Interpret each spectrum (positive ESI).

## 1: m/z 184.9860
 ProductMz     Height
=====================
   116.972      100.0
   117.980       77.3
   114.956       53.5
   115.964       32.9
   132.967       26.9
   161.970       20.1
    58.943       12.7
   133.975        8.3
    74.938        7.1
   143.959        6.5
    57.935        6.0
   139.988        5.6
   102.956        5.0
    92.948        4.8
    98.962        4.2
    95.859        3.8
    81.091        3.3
Reads as inorganic or metal-containing ion. (p = 0.80). RT 514 s.

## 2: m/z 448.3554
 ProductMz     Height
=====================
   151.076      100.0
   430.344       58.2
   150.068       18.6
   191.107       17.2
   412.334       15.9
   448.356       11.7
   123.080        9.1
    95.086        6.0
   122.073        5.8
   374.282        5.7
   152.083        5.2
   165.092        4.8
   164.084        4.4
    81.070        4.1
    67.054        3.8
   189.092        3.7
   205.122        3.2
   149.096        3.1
Neutral losses: H2O to 430.344, 2 H2O to 412.334. Ion formula probably C28H47O4+. What was isolated is the M+1 isotope of that ion. (p = 0.55). RT 514 s.

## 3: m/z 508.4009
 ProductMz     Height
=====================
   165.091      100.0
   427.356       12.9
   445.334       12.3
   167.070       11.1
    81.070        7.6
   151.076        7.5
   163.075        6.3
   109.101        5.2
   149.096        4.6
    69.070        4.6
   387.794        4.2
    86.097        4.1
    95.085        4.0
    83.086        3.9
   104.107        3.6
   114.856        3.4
Likely formula C30H50O5 ([M+NH4]+, ion C30H54NO5+). A better scan would help confirm this. (p = 0.75). RT 514 s.

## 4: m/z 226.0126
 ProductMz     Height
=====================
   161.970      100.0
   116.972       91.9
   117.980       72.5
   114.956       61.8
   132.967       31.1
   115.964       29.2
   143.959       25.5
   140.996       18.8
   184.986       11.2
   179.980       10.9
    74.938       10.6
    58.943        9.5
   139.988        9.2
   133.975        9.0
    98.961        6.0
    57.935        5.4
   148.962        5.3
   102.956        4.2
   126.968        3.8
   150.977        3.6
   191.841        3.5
Reads as inorganic or metal-containing ion. (p = 0.80). RT 515 s.

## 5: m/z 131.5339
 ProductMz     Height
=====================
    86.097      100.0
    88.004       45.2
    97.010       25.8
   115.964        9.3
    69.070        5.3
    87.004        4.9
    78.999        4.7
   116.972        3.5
No confident formula. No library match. RT 516 s.

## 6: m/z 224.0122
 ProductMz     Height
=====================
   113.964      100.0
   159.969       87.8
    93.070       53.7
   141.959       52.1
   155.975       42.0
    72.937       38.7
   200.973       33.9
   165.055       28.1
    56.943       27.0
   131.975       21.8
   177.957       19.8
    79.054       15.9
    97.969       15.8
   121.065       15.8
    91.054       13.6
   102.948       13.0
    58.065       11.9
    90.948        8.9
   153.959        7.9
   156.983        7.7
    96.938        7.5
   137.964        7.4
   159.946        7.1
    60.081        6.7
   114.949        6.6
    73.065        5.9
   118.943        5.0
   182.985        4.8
Reads as inorganic or metal-containing ion. (p = 0.80). RT 516 s.

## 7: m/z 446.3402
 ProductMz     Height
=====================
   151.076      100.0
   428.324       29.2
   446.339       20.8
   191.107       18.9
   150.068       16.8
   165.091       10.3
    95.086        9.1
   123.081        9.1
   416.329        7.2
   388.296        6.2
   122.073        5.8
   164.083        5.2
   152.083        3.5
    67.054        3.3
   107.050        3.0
Formula candidates: C26H44N3O3+ (score 0.17, explains 97%). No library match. RT 516 s.

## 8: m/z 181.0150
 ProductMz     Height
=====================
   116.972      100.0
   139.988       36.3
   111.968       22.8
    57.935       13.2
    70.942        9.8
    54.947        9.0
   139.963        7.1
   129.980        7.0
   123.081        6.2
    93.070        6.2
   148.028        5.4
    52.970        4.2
Reads as inorganic or metal-containing ion. (p = 0.80). RT 517 s.

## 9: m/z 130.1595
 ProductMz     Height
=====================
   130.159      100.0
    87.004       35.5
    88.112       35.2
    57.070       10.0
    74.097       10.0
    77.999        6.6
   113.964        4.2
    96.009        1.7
Neutral losses: C3H6 to 88.112, C4H8 to 74.097. Fragment formulas: 88.112 C5H14N+, 57.070 C4H9+. Composition C8H20N+; not identified further. (p = 1.00). RT 517 s.

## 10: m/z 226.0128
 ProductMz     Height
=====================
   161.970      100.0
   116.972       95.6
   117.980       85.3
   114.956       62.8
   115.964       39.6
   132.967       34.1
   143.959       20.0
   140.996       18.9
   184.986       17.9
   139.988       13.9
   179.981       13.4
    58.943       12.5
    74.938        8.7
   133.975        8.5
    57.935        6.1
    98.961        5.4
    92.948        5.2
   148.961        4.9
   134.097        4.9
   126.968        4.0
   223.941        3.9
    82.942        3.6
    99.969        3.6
Reads as inorganic or metal-containing ion. (p = 0.80). RT 519 s.

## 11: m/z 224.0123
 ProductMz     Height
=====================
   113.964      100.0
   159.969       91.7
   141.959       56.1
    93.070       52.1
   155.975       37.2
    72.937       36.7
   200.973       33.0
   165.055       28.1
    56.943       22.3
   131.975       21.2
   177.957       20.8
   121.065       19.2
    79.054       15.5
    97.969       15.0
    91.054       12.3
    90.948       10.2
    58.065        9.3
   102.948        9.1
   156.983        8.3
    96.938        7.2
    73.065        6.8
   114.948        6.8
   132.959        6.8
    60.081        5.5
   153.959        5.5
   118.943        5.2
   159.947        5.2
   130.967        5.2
Reads as inorganic or metal-containing ion. (p = 0.80). RT 520 s.

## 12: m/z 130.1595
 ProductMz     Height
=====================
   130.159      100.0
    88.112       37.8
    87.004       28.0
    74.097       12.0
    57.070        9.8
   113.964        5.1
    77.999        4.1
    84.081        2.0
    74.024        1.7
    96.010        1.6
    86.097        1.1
Neutral losses: C3H6 to 88.112, C4H8 to 74.097. Composition C8H20N+; not identified further. Likely class: Organonitrogen compounds. A better scan would help confirm this. (p = 0.98). RT 520 s.

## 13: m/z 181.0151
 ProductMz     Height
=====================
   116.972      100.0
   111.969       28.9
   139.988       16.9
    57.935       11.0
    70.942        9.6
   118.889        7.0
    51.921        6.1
Reads as inorganic or metal-containing ion. (p = 0.80). RT 521 s.

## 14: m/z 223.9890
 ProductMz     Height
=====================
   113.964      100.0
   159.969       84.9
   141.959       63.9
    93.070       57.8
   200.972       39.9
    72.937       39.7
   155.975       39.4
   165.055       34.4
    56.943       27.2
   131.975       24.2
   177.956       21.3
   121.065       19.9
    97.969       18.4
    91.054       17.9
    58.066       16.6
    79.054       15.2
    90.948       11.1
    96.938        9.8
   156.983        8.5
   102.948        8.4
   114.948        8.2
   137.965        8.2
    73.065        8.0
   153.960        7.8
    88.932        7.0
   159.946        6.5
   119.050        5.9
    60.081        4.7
Reads as inorganic or metal-containing ion. (p = 0.80). RT 521 s.

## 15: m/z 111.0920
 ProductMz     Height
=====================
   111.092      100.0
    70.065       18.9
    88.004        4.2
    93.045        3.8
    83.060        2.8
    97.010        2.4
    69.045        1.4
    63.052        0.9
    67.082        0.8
Neutral losses: C2H4 to 83.060. Composition C6H11N2+; not identified further. A better scan would help confirm this. (p = 0.98). RT 522 s.

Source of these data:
Sample origin: Mus musculus
Instrument: Q Exactive
Study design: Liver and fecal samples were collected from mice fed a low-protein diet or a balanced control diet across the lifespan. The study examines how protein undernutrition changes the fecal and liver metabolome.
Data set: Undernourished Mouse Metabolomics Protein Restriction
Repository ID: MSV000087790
